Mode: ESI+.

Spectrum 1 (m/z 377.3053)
377.3044=100.00 (C24H41O3+ (precursor))|179.1428=71.92 (C12H19O+ (C12H22O2 lost))|123.0806=13.85 (C8H11O+)|331.2642=7.68 (C22H35O2+ (C2H6O lost))|321.2415=6.56 (C20H33O3+ (C4H8 lost))|124.0815=5.99|313.9822=4.50|219.1270=4.12|165.1300=3.93|268.9953=3.93|357.2057=3.93|180.1448=3.74|309.2404=3.56 (C19H33O3+ (C5H8 lost))|309.0373=3.37|225.1689=3.00
What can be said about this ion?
Best ion formula, uncertain: C24H41O3+. A better scan would help confirm this. (p = 0.86). tR 617 s.

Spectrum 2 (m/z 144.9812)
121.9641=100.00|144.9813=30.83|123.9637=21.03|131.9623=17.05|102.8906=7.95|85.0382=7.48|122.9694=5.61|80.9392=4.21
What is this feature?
Reads as inorganic or metal-containing ion. (p = 0.80). tR 617 s.

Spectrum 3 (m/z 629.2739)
539.2426=100.00|629.2673=25.10 (C36H38N4NaO5+ (precursor))|540.2305=23.43 (C35H30N3O3+ (CH8NNaO2 lost))|241.1022=13.39|297.1675=12.13|233.0459=11.71|523.2101=10.04|538.2036=9.20|538.4052=8.79|563.2267=8.79|494.1642=8.37 (C27H25N3NaO5+ (C9H13N lost))|540.2758=8.37 (C34H38NO5+ (C2N3Na lost))|299.0709=7.95 (C20H11O3+)|389.3094=7.95|595.3124=7.53|626.3717=7.53|165.0835=7.11|415.1513=7.11|509.2030=7.11|515.3760=7.11|524.2266=7.11|360.2863=6.70
Best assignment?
Best ion formula, uncertain: C36H38N4NaO5+. A better scan would help confirm this. (p = 0.75). tR 618 s.

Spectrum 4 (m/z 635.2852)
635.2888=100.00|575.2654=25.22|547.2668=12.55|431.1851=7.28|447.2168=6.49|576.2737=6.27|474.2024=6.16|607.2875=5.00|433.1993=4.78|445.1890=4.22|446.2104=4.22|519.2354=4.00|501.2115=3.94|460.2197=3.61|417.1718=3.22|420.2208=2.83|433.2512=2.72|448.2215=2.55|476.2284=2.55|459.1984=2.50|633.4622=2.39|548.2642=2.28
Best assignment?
Losses from the precursor: CO to 607.2875, C2H4O2 to 575.2654. tR 630 s.

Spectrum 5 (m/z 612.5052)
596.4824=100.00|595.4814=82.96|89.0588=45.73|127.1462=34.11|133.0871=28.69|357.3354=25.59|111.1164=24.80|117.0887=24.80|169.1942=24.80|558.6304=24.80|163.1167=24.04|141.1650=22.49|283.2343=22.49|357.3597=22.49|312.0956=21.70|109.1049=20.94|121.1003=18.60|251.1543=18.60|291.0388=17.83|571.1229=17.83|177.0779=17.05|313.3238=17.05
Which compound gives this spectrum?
Best ion formula, uncertain: C32H70NO9+. A better scan would help confirm this. tR 636 s.

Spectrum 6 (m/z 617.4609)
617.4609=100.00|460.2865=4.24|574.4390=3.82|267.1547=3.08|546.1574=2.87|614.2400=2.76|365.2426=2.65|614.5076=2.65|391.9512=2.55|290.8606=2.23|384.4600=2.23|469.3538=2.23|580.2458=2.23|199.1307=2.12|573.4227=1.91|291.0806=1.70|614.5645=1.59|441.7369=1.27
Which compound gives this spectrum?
Best ion formula, uncertain: C32H66NaO9+. This ion alone may not settle the call. tR 638 s.

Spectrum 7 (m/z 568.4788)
568.4789=100.00 (C30H66NO8+ (precursor))|551.4510=77.49 (C30H63O8+ (NH3 lost))|89.0583=43.95|85.1003=29.08 (C6H13+)|133.0879=23.54|552.4617=13.84|223.1383=12.11|313.3050=11.42|543.0099=11.42|134.0645=9.69|276.1010=9.69|163.1107=9.34 (C11H15O+)|327.1882=8.65|175.0783=8.31|317.1593=8.31|254.1133=7.96|507.4142=7.61|383.1293=7.27|401.3575=7.27|419.2726=7.27|262.2477=6.92|331.9106=6.92
Best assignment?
Best ion formula, uncertain: C30H66NO8+. This spectrum alone may not be enough to confirm it. (p = 0.73). tR 638 s.

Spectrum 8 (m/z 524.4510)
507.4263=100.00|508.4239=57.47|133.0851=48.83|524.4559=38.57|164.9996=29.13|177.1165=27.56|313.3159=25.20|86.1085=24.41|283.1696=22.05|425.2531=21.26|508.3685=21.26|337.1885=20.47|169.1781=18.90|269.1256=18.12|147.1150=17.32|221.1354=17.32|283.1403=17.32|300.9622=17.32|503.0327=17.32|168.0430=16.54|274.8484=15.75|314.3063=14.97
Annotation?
Ion C28H62NO7+, likely [M+NH4]+ of C28H58O7; structure open. tR 641 s.

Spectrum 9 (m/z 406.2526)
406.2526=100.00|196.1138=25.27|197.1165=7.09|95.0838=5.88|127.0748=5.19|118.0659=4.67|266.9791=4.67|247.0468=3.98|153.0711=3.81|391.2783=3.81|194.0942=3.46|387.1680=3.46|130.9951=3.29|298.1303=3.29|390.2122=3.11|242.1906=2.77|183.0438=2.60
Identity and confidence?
The ion is C30H32N+. A better scan would help confirm this. tR 642 s.

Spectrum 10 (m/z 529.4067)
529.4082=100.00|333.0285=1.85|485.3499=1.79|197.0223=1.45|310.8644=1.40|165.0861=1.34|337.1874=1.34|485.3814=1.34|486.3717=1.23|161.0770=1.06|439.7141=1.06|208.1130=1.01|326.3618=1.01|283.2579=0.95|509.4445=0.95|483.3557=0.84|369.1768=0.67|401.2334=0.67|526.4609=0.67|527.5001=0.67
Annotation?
Best ion formula, uncertain: C28H58NaO7+. This ion alone may not settle the call. tR 642 s.

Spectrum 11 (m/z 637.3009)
637.3040=100.00 (C37H41N4O6+ (precursor))|559.2717=21.51 (C35H35N4O3+ (C2H6O3 lost))|619.2948=20.57 (C37H39N4O5+ (H2O lost))|560.2758=6.54|620.2958=5.59|477.2313=5.52 (C35H29N2+ (C2H12N2O6 lost))|476.2159=5.12 (C27H30N3O5+ (C10H11NO lost))|487.2136=4.97|577.2758=4.41 (C35H37N4O4+ (C2H4O2 lost))|407.2195=4.18|499.2216=3.78|588.2744=3.78|473.2558=3.70|391.1973=3.63|475.2453=3.31|446.2331=3.23 (C28H32NO4+ (C9H9N3O2 lost))|550.2537=3.23 (C35H36NO5+ (C2H5N3O lost))|443.2326=3.15|619.3459=3.07|422.2362=2.99|431.1855=2.99|458.2434=2.99
Best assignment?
Best ion formula, uncertain: C37H41N4O6+. Class: Tetrapyrroles and derivatives. (p = 0.59). tR 661 s.

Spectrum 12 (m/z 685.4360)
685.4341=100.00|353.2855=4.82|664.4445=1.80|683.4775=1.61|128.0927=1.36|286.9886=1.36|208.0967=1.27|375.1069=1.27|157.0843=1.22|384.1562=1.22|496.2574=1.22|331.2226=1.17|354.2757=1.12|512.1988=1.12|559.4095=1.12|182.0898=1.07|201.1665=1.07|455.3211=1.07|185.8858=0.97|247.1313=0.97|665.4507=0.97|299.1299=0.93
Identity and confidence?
The ion is C42H63NaO4P+. This ion alone may not settle the call. tR 664 s.

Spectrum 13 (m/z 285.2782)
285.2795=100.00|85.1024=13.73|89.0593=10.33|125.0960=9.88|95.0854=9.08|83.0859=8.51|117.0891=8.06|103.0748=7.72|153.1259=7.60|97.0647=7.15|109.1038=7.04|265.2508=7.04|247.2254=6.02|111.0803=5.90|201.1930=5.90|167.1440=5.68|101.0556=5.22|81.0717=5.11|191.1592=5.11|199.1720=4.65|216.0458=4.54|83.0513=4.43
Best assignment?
The ion is C18H37O2+. tR 665 s.

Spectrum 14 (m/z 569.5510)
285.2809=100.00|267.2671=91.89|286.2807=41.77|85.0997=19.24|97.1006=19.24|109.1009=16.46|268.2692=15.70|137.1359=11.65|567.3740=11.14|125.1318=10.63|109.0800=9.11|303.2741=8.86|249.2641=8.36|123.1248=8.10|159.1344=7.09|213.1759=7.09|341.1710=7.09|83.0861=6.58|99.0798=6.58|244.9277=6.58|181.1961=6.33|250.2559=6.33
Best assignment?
Best ion formula, uncertain: C36H73O4+. tR 666 s.

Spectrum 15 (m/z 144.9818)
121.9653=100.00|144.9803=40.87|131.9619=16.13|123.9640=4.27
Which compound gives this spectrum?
Reads as inorganic or metal-containing ion. (p = 0.80). tR 672 s.

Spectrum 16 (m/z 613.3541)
307.1809=100.00 (C20H23N2O+)|308.1833=23.35|161.1309=16.60 (C12H17+)|610.4390=10.53
Best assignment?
Best ion formula, uncertain: C40H45N4O2+. (p = 0.75). tR 676 s.

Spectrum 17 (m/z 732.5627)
570.5078=100.00 (C34H68NO5+ (C6H10O5 lost))|571.5121=72.27|552.4965=50.00 (C34H66NO4+ (C6H12O6 lost))|262.2551=43.92|298.2778=31.49|553.5071=26.59|280.2632=20.52 (C18H34NO+)|534.5031=19.95 (C38H64N+ (C2H14O10 lost))|299.2844=11.27|572.5145=10.98|97.0638=10.41 (C6H9O+)|571.5572=10.41|687.4391=9.54|729.4940=9.54|732.5585=9.54 (C40H78NO10+ (precursor))|397.3267=8.38 (C24H45O4+)|679.3516=8.38|133.1039=8.09|604.4774=8.09 (C33H66NO8+ (C7H12O2 lost))|79.0495=7.81|118.9725=7.81|135.1136=7.81
Best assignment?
Likely the lipid HexCer 34:1;O4 (C40H77NO10, [M+H]+). (p = 0.75). tR 676 s.

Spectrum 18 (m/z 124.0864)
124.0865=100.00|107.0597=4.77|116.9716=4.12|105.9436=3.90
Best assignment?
Ion C6H10N3+, likely [M+H]+ of C6H9N3; structure open. tR 681 s.

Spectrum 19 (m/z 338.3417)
338.3422=100.00 (C22H44NO+ (precursor))|321.3157=18.25 (C22H41O+ (NH3 lost))|303.3064=8.50|97.0996=6.18 (C7H13+)|135.1161=5.28 (C10H15+)|322.3179=4.58|111.1157=4.37 (C8H15+)|128.1071=4.29 (C7H14NO+)|268.2627=4.11 (C17H34NO+ (C5H10 lost))|83.0840=4.06 (C6H11+)|184.1683=3.37 (C11H22NO+ (C11H22 lost))|240.2314=3.37 (C15H30NO+ (C7H14 lost))|156.1390=2.94 (C9H18NO+ (C13H26 lost))|95.0827=2.63|114.0895=2.59|226.2149=2.55 (C14H28NO+ (C8H16 lost))|237.2240=2.55|142.1227=2.49 (C8H16NO+ (C14H28 lost))|304.3072=2.49|212.1979=2.44|123.1157=2.42 (C9H15+)|139.1098=2.42
What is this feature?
Tentatively the lipid FA 22:1 amide (C22H43NO, [M+H]+). (p = 0.56). tR 683 s.

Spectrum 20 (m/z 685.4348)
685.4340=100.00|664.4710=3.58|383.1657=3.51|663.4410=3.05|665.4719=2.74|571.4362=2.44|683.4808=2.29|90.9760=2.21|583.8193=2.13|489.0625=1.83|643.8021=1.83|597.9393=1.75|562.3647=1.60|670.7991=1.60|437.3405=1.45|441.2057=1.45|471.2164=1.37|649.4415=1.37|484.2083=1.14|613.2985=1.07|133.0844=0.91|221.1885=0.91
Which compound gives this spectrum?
The ion is C42H63NaO4P+. This ion alone may not settle the call. tR 700 s.

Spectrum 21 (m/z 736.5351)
736.5344=100.00 (C40H75NNaO9+ (precursor))|277.1773=3.45|734.2856=3.33|573.5136=3.22|718.5190=3.10 (C40H73NNaO8+ (H2O lost))|482.3256=2.99|557.4626=2.87|264.2527=2.53|555.5111=2.53|590.4507=2.53|611.4681=2.53 (C39H63O5+ (CH12NNaO4 lost))|279.0085=2.41|589.4478=2.41|554.5037=2.30|156.1953=2.18|607.6899=2.18|614.5076=2.18|733.4028=2.18|249.1860=2.07 (C16H25O2+)|483.2783=2.07|574.4459=2.07 (C33H61NNaO5+ (C7H14O4 lost))|678.2811=2.07
Best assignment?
Tentatively the lipid HexCer 34:2;O3 (C40H75NO9, [M+Na]+). This ion alone may not settle the call. (p = 0.65). tR 700 s.

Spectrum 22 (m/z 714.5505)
534.4868=100.00 (C34H64NO3+ (C6H12O6 lost))|262.2526=78.47 (C18H32N+)|696.5416=76.03 (C40H74NO8+ (H2O lost))|516.4759=40.28 (C34H62NO2+ (C6H14O7 lost))|697.5476=38.11|535.4905=24.37|263.2598=15.93|698.5536=11.94|280.2657=10.42|505.4833=10.14|517.4794=10.14|518.4865=9.86|250.2520=8.15 (C17H32N+)|504.4604=5.97 (C29H62NO5+)|536.4835=5.97 (C37H62NO+ (C3H14O8 lost))|272.2639=4.08
Which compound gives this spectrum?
Tentatively the lipid HexCer 34:2;O3 (C40H75NO9, [M+H]+). (p = 0.60). tR 702 s.

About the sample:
Species named by the depositors: Citrus sinensis
MS platform: maXis 4G
Study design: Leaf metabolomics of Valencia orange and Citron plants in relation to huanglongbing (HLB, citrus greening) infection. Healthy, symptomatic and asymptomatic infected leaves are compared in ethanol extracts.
Sample metadata: material: leaf; extract: ethanol
Dataset: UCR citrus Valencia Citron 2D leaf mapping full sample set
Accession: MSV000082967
